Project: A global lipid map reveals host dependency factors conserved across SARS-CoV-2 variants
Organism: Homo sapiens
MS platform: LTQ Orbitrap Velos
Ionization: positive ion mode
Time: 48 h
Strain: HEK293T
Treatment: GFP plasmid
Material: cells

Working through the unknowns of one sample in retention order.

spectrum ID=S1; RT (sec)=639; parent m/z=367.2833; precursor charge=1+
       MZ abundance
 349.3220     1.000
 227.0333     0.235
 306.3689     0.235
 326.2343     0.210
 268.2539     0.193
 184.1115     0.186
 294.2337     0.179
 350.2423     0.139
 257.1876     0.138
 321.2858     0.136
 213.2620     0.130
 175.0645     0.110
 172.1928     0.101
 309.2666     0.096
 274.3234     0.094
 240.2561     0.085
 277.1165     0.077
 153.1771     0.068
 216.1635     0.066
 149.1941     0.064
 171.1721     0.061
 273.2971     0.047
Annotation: Ion formula probably C20H40NaO4+. Another ion of the same compound would help confirm this. Some main peaks are unassigned, so the spectrum may be mixed.

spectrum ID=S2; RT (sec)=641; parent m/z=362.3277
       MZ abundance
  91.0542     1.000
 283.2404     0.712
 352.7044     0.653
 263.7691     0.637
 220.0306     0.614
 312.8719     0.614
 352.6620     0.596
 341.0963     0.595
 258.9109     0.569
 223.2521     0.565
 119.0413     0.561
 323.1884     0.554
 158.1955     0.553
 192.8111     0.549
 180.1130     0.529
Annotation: Ion formula probably C20H44NO4+.

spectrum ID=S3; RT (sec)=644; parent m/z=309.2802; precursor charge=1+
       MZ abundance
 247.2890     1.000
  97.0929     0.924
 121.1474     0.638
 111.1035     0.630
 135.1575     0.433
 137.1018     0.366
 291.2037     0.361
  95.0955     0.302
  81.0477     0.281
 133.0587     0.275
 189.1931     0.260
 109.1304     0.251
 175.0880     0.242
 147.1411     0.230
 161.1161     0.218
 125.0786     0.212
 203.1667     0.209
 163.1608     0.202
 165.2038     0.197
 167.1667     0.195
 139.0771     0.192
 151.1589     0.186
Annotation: Ion formula probably C20H37O2+. Some main peaks are unassigned, so the spectrum may be mixed.

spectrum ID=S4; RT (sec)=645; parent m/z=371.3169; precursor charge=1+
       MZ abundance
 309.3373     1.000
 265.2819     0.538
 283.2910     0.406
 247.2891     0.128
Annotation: Ion formula probably C22H43O4+. This scan alone may not settle the call. Some main peaks are unassigned, so the spectrum may be mixed.

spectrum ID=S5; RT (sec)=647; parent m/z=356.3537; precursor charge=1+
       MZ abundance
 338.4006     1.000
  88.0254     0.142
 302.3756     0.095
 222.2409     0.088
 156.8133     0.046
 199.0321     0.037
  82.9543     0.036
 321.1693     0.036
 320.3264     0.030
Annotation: Ion formula probably C22H46NO2+. Some main peaks are unassigned, so the spectrum may be mixed.

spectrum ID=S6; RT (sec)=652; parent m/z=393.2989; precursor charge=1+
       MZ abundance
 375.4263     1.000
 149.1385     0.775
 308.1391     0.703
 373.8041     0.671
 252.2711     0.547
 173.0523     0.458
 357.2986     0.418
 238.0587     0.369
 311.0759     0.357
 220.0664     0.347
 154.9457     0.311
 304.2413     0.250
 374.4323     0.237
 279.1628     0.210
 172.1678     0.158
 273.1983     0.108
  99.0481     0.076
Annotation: The ion is C22H42NaO4+. Another ion of the same compound would help confirm this. Some main peaks are unassigned, so the spectrum may be mixed.

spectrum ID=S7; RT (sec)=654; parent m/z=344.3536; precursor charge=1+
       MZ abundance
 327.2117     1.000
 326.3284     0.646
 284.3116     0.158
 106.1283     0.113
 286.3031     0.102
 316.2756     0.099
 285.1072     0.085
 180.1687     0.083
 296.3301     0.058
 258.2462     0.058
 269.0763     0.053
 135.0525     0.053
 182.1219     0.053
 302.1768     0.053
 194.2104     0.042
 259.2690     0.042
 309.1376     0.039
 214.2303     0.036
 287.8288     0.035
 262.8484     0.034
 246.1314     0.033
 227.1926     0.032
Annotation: Ion formula probably C21H46NO2+. This scan alone may not settle the call. Some main peaks are unassigned, so the spectrum may be mixed.

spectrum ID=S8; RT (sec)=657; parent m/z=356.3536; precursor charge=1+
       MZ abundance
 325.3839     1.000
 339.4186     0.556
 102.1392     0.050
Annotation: The ion is C22H46NO2+. Some main peaks are unassigned, so the spectrum may be mixed.

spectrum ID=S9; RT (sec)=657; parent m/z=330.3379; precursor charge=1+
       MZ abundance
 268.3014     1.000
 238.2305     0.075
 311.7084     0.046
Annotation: Likely formula C20H43NO2 ([M+H]+, ion C20H44NO2+). (p = 0.74).
Peaks:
  m/z 268.3014 C18H38N+ (C2H6O2 lost)

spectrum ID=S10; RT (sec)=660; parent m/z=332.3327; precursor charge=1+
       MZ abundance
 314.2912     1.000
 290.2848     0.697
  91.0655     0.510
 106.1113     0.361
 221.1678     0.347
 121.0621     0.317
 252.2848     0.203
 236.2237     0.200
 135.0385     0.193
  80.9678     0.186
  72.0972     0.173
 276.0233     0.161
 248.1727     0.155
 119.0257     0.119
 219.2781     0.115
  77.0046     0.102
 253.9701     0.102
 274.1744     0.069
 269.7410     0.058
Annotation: Ion formula probably C23H42N+. Some main peaks are unassigned, so the spectrum may be mixed.

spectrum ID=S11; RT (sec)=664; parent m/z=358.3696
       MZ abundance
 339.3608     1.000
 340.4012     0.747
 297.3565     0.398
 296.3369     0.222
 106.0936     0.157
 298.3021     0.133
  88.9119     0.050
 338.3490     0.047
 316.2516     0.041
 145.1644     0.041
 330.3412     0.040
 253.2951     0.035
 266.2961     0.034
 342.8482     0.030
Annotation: Ion formula probably C22H48NO2+.

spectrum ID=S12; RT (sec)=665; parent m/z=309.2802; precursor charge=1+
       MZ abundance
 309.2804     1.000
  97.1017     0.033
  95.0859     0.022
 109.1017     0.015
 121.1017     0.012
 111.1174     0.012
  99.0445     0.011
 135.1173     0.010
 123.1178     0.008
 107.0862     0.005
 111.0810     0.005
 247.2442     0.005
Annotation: The ion is C20H37O2+. (p = 1.00).
Peaks:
  m/z 95.0859 C7H11+
  m/z 97.1017 C7H13+
  m/z 99.0445 C5H7O2+
  m/z 107.0862 C8H11+
  m/z 109.1017 C8H13+
  m/z 111.0810 C7H11O+ (C13H26O lost)
  m/z 111.1174 C8H15+ (C12H22O2 lost)
  m/z 121.1017 C9H13+ (C11H24O2 lost)
  m/z 123.1178 C9H15+ (C11H22O2 lost)
  m/z 135.1173 C10H15+ (C10H22O2 lost)
  m/z 309.2804 C20H37O2+ precursor

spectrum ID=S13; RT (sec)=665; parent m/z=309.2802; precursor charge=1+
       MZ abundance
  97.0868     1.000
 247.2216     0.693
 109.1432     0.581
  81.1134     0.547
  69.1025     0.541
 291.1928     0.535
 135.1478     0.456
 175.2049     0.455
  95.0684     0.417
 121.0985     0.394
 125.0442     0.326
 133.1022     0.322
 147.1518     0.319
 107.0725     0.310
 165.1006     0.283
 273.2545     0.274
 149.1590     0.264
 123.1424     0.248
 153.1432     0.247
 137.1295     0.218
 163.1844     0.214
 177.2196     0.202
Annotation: Ion formula probably C20H37O2+. Some main peaks are unassigned, so the spectrum may be mixed.

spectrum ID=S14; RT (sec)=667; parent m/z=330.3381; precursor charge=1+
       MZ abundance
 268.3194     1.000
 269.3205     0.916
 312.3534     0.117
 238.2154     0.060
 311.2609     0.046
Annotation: The ion is C20H44NO2+.

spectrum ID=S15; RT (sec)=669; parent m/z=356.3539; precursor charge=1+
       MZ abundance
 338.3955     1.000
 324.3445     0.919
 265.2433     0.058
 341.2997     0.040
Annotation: The ion is C22H46NO2+. Some main peaks are unassigned, so the spectrum may be mixed.

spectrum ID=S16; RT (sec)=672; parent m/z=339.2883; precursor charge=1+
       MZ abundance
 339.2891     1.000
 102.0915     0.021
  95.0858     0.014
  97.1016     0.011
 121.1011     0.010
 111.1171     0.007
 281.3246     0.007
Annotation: Likely formula C19H40O3 ([M+Na]+, ion C19H40NaO3+). Another ion of the same compound would help confirm this. (p = 0.75).
Peaks:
  m/z 95.0858 C7H11+
  m/z 97.1016 C7H13+
  m/z 111.1171 C8H15+
  m/z 121.1011 C9H13+
  m/z 339.2891 C19H40NaO3+ precursor

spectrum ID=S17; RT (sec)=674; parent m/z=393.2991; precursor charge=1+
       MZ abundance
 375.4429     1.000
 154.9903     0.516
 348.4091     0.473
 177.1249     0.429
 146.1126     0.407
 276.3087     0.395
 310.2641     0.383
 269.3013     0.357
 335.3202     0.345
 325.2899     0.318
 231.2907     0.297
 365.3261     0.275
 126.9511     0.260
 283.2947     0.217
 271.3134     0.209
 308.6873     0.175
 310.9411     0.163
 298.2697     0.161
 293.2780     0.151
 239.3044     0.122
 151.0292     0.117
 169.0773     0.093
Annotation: Ion formula probably C22H42NaO4+. Another ion of the same compound would help confirm this. Some main peaks are unassigned, so the spectrum may be mixed.

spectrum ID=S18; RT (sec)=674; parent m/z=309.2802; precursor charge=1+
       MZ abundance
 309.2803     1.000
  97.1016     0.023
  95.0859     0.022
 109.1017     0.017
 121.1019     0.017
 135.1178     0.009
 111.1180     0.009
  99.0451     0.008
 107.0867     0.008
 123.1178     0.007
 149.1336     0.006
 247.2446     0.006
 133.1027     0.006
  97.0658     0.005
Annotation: The ion is C20H37O2+. (p = 1.00).
Peaks:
  m/z 95.0859 C7H11+
  m/z 97.0658 C6H9O+
  m/z 97.1016 C7H13+
  m/z 99.0451 C5H7O2+
  m/z 107.0867 C8H11+
  m/z 109.1017 C8H13+
  m/z 111.1180 C8H15+ (C12H22O2 lost)
  m/z 121.1019 C9H13+ (C11H24O2 lost)
  m/z 123.1178 C9H15+ (C11H22O2 lost)
  m/z 133.1027 C10H13+ (C10H24O2 lost)
  m/z 135.1178 C10H15+ (C10H22O2 lost)
  m/z 149.1336 C11H17+ (C9H20O2 lost)
  m/z 309.2803 C20H37O2+ precursor

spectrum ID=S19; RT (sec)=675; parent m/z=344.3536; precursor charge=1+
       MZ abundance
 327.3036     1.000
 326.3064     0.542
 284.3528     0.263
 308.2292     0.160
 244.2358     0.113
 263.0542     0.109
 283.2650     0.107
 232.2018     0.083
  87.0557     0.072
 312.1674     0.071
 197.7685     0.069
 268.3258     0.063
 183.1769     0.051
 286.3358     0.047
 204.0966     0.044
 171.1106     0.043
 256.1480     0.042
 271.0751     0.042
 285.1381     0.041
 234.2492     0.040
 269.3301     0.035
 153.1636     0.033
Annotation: Ion formula probably C21H46NO2+. Some main peaks are unassigned, so the spectrum may be mixed.

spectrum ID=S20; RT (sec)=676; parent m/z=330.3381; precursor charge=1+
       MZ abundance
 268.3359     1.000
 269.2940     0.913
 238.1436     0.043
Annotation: Ion formula probably C20H44NO2+.

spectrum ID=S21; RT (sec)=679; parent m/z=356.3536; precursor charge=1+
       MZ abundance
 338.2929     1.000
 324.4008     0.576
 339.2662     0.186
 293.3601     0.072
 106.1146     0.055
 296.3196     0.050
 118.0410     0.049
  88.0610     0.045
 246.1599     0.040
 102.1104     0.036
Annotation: The ion is C22H46NO2+. Some main peaks are unassigned, so the spectrum may be mixed.

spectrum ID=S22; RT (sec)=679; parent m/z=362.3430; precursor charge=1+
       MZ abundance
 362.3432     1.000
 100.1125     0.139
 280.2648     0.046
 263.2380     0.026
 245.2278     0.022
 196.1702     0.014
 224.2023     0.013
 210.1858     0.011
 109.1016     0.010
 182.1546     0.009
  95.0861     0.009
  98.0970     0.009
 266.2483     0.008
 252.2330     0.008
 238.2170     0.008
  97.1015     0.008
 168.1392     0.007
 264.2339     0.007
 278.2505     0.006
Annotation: Tentatively the lipid FA 18:2 amide of cyclohexylamine (C24H43NO, [M+H]+). (p = 0.67).
Peaks:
  m/z 95.0861 C7H11+
  m/z 97.1015 C7H13+
  m/z 98.0970 C6H12N+
  m/z 100.1125 C6H14N+
  m/z 109.1016 C8H13+
  m/z 168.1392 C10H18NO+ (C14H26 lost)
  m/z 182.1546 C11H20NO+ (C13H24 lost)
  m/z 196.1702 C12H22NO+ (C12H22 lost)
  m/z 210.1858 C13H24NO+ (C11H20 lost)
  m/z 224.2023 C14H26NO+ (C10H18 lost)
  m/z 238.2170 C15H28NO+ (C9H16 lost)
  m/z 245.2278 C18H29+ (C6H15NO lost)
  m/z 252.2330 C16H30NO+ (C8H14 lost)
  m/z 263.2380 C18H31O+ (C6H13N lost)
  m/z 264.2339 C17H30NO+ (C7H14 lost)
  m/z 266.2483 C17H32NO+ (C7H12 lost)
  m/z 280.2648 C18H34NO+ (C6H10 lost)
  m/z 362.3432 C24H44NO+ precursor
